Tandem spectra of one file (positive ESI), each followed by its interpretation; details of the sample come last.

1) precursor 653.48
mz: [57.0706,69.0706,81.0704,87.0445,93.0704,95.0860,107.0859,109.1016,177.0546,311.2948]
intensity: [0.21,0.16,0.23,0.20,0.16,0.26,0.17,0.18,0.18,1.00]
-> Low-mass fragments fit 109.1016 C8H13+, 107.0859 C8H11+, 95.0860 C7H11+, 93.0704 C7H9+, 87.0445 C4H7O2+, 81.0704 C6H9+. No formula scored well. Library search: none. It comes off at 513 s.

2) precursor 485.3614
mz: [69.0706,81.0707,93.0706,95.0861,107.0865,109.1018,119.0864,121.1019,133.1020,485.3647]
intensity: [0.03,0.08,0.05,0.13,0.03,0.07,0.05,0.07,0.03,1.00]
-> Low-mass fragments fit 109.1018 C8H13+, 95.0861 C7H11+, 93.0706 C7H9+. No formula scored well. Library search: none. It comes off at 508 s.

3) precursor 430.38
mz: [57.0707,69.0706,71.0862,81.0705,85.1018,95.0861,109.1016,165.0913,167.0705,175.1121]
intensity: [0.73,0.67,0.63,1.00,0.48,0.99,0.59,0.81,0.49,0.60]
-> Low-mass fragments fit 109.1016 C8H13+, 95.0861 C7H11+, 85.1018 C6H13+, 81.0705 C6H9+, 71.0862 C5H11+. No formula scored well. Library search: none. It comes off at 522 s.

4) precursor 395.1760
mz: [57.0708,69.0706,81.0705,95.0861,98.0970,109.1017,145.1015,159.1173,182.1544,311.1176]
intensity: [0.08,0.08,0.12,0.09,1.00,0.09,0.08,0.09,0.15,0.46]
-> Low-mass fragments fit 159.1173 C12H15+, 145.1015 C11H13+, 109.1017 C8H13+, 98.0970 C6H12N+, 95.0861 C7H11+, 81.0705 C6H9+. No formula scored well. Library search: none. It comes off at 516 s.

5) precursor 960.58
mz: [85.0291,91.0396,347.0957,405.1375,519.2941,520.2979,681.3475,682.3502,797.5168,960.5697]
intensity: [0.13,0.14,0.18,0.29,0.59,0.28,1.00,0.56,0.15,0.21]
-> Low-mass fragments fit 91.0396 C3H7O3+, 85.0291 C4H5O2+. No formula scored well. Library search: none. It comes off at 510 s.

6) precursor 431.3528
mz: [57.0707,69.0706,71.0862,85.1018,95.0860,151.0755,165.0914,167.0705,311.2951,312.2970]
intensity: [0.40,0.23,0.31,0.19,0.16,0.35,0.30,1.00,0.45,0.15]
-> Low-mass fragments fit 165.0914 C10H13O2+, 95.0860 C7H11+, 85.1018 C6H13+, 71.0862 C5H11+, 69.0706 C5H9+. No formula scored well. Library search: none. It comes off at 518 s.

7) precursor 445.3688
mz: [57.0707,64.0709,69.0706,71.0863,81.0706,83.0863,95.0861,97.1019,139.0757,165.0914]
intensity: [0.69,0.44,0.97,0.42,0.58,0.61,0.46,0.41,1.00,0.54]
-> Low-mass fragments fit 165.0914 C10H13O2+, 139.0757 C8H11O2+, 97.1019 C7H13+, 95.0861 C7H11+, 81.0706 C6H9+. No formula scored well. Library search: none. It comes off at 525 s.

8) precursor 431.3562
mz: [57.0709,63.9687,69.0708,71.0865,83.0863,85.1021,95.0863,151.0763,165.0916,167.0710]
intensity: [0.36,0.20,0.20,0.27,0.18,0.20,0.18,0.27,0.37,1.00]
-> Low-mass fragments fit 167.0710 C9H11O3+, 165.0916 C10H13O2+. No formula scored well. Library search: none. It comes off at 527 s.

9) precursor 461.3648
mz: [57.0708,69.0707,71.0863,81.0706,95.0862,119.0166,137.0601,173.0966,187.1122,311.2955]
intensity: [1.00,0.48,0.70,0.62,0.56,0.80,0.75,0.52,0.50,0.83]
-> Low-mass fragments fit 137.0601 C8H9O2+, 95.0862 C7H11+. No formula scored well. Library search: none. It comes off at 507 s.

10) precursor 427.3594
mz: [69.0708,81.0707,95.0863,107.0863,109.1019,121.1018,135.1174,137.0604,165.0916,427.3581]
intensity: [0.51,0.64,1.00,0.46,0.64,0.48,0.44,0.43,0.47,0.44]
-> Low-mass fragments fit 165.0916 C10H13O2+, 137.0604 C8H9O2+, 135.1174 C10H15+, 109.1019 C8H13+, 107.0863 C8H11+, 95.0863 C7H11+. No formula scored well. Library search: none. It comes off at 520 s.

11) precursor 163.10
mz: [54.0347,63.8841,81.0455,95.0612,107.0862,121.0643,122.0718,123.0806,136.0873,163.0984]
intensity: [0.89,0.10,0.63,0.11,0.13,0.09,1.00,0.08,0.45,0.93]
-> Low-mass fragments fit 136.0873 C7H10N3+, 123.0806 C8H11O+, 122.0718 C6H8N3+, 107.0862 C8H11+. No formula scored well. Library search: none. It comes off at 521 s.

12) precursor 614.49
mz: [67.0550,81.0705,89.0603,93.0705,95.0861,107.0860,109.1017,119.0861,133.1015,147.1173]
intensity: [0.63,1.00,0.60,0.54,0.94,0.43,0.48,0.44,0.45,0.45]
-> Low-mass fragments fit 147.1173 C11H15+, 119.0861 C9H11+, 109.1017 C8H13+, 107.0860 C8H11+, 95.0861 C7H11+, 93.0705 C7H9+, 89.0603 C4H9O2+, 81.0705 C6H9+. No formula scored well. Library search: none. It comes off at 516 s.

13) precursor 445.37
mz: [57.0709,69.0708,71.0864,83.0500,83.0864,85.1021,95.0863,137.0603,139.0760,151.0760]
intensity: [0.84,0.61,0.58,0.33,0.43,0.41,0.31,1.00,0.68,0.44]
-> Low-mass fragments fit 151.0760 C9H11O2+, 139.0760 C8H11O2+, 137.0603 C8H9O2+. No formula scored well. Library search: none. It comes off at 527 s.

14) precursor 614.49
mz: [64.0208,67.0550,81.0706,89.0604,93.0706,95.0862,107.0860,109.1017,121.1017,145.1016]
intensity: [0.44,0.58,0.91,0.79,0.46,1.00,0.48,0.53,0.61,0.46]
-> Low-mass fragments fit 145.1016 C11H13+, 109.1017 C8H13+, 107.0860 C8H11+, 95.0862 C7H11+, 93.0706 C7H9+, 89.0604 C4H9O2+, 81.0706 C6H9+. No formula scored well. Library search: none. It comes off at 512 s.

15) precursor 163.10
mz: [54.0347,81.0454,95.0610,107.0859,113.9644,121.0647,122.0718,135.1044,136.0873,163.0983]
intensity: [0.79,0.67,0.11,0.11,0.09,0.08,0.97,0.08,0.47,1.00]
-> Low-mass fragments fit 136.0873 C7H10N3+, 122.0718 C6H8N3+, 121.0647 C8H9O+, 107.0859 C8H11+, 95.0610 C5H7N2+, 81.0454 C4H5N2+. No formula scored well. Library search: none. It comes off at 517 s.

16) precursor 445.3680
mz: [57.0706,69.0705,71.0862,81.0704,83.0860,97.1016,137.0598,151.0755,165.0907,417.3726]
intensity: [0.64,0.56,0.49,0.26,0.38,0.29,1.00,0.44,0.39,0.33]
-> Low-mass fragments fit 97.1016 C7H13+, 83.0860 C6H11+, 81.0704 C6H9+, 71.0862 C5H11+, 69.0705 C5H9+. No formula scored well. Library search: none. It comes off at 517 s.

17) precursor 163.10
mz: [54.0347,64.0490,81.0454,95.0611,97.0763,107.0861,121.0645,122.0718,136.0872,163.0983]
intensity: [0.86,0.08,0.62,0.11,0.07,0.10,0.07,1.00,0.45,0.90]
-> Low-mass fragments fit 136.0872 C7H10N3+, 122.0718 C6H8N3+, 107.0861 C8H11+, 95.0611 C5H7N2+, 81.0454 C4H5N2+. No formula scored well. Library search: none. It comes off at 526 s.

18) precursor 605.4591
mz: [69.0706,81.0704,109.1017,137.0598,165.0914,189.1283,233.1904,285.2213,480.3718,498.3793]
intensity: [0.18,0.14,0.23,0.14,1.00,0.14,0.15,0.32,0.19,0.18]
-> Low-mass fragments fit 165.0914 C10H13O2+, 109.1017 C8H13+, 81.0704 C6H9+. No formula scored well. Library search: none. It comes off at 526 s.

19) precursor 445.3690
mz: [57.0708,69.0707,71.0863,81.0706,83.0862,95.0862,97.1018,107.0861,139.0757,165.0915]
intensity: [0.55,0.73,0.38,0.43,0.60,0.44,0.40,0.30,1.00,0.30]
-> Low-mass fragments fit 165.0915 C10H13O2+, 139.0757 C8H11O2+, 107.0861 C8H11+, 97.1018 C7H13+, 95.0862 C7H11+, 83.0862 C6H11+, 81.0706 C6H9+. No formula scored well. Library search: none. It comes off at 521 s.

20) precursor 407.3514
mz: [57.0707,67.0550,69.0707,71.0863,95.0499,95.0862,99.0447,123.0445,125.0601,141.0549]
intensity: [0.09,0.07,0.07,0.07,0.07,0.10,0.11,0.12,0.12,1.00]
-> Low-mass fragments fit 141.0549 C7H9O3+, 125.0601 C7H9O2+, 123.0445 C7H7O2+, 99.0447 C5H7O2+, 95.0862 C7H11+, 95.0499 C6H7O+. No formula scored well. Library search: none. It comes off at 521 s.

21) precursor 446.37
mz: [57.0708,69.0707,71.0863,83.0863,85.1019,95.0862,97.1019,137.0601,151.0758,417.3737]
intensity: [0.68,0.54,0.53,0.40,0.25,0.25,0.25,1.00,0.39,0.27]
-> Tentative composition C29H49O3+. The selected precursor is its M+1 isotope peak. It comes off at 518 s.

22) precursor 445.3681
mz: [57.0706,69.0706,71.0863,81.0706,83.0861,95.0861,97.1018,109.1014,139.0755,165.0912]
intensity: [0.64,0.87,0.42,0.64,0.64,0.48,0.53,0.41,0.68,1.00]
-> Low-mass fragments fit 109.1014 C8H13+, 97.1018 C7H13+, 95.0861 C7H11+, 83.0861 C6H11+, 81.0706 C6H9+. No formula scored well. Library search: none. It comes off at 513 s.

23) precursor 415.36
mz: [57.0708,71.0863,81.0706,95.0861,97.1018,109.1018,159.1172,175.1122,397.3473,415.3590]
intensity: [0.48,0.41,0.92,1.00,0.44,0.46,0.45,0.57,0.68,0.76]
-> Low-mass fragments fit 159.1172 C12H15+, 109.1018 C8H13+, 97.1018 C7H13+, 95.0861 C7H11+, 81.0706 C6H9+. No formula scored well. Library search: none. It comes off at 509 s.

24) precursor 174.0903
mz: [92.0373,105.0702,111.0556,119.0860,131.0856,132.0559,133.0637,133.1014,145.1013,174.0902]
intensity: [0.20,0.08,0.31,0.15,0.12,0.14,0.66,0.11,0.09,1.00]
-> Low-mass fragments fit 132.0559 C7H6N3+, 131.0856 C10H11+, 119.0860 C9H11+, 105.0702 C8H9+. No formula scored well. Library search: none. It comes off at 514 s.

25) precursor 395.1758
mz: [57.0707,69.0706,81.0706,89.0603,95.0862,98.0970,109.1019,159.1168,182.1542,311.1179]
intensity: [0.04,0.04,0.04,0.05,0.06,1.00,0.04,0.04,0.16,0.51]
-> Low-mass fragments fit 98.0970 C6H12N+, 95.0862 C7H11+, 89.0603 C4H9O2+. No formula scored well. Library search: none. It comes off at 526 s.

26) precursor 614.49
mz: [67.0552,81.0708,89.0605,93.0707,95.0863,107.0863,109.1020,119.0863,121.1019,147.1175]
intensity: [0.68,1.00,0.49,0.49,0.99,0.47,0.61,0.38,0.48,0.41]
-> Low-mass fragments fit 147.1175 C11H15+, 119.0863 C9H11+. No formula scored well. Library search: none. It comes off at 507 s.

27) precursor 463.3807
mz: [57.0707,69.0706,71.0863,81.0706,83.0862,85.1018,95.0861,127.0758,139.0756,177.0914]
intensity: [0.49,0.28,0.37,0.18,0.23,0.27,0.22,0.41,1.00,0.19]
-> Low-mass fragments fit 139.0756 C8H11O2+, 127.0758 C7H11O2+, 95.0861 C7H11+, 85.1018 C6H13+, 83.0862 C6H11+, 81.0706 C6H9+. No formula scored well. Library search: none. It comes off at 512 s.

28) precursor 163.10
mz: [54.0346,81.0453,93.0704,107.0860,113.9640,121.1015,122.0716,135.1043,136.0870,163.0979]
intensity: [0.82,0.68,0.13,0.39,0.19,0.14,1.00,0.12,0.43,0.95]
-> Low-mass fragments fit 122.0716 C6H8N3+, 107.0860 C8H11+, 93.0704 C7H9+, 81.0453 C4H5N2+. No formula scored well. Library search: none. It comes off at 510 s.

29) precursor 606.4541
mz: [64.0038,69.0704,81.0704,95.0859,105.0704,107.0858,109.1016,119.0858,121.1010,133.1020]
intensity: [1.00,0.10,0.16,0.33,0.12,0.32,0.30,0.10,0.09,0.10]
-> Low-mass fragments fit 119.0858 C9H11+, 109.1016 C8H13+, 107.0858 C8H11+, 105.0704 C8H9+, 95.0859 C7H11+, 81.0704 C6H9+, 69.0704 C5H9+. No formula scored well. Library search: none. It comes off at 514 s.

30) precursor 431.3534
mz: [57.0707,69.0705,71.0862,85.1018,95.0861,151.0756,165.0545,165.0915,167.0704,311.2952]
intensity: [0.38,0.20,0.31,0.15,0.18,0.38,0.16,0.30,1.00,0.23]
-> Low-mass fragments fit 165.0915 C10H13O2+, 95.0861 C7H11+, 85.1018 C6H13+, 71.0862 C5H11+, 69.0705 C5H9+. No formula scored well. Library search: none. It comes off at 514 s.

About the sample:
Organism or sample type: Euphorbiaceae
Mass spectrometer: Q-Exactive Plus
Preparation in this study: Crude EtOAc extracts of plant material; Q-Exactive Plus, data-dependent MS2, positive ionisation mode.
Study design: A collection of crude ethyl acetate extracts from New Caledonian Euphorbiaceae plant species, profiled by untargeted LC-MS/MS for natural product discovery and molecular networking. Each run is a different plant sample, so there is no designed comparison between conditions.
Method: Q-Exactive Plus, ddMS2, positive mode
Material: plant crude extract
Extract: ethyl acetate
Setting: New Caledonia
Project: New Caledonian Euphorbiaceae part1
Keywords: euphorbiaceae, new-caledonia
Repository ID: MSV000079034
